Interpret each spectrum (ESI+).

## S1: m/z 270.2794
270.2790[100] (C17H36NO+ precursor)
158.1543[17] (C9H20NO+ (loss of C8H16))
114.9669[5]
71.0859[16] (C5H11+ (loss of C12H25NO))
57.0704[20] (C4H9+)
52.9139[5]
Likely formula C17H35NO ([M+H]+, ion C17H36NO+). (p = 0.84). Eluted at 471 s.
Possible structures for C17H35NO [M+H]+ (probability): 0.24 3-tetradecyl-1,3-oxazolidine, CCCCCCCCCCCCCCN1CCOC1 | 0.76 something else

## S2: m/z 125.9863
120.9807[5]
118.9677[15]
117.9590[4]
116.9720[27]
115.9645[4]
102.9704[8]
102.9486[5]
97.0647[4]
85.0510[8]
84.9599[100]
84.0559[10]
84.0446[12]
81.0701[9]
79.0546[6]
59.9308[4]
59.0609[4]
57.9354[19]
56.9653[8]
Reads as inorganic or metal-containing ion. (p = 0.80). Eluted at 497 s.

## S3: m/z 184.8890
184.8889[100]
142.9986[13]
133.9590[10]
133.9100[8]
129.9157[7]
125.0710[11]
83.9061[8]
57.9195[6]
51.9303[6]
Reads as inorganic or metal-containing ion. (p = 0.65). Eluted at 711 s.

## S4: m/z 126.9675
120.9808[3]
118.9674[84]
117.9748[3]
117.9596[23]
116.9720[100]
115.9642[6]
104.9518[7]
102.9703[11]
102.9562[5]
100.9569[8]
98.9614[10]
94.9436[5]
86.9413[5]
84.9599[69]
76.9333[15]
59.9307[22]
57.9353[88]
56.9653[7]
Reads as inorganic or metal-containing ion. (p = 0.80). Eluted at 717 s.

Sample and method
Source: Pseudomonas psychrophila
Acquired on: Q Exactive
Preparation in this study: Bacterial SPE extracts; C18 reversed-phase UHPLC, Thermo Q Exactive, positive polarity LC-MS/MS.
Method: C18 RP, positive, Q Exactive
Dataset: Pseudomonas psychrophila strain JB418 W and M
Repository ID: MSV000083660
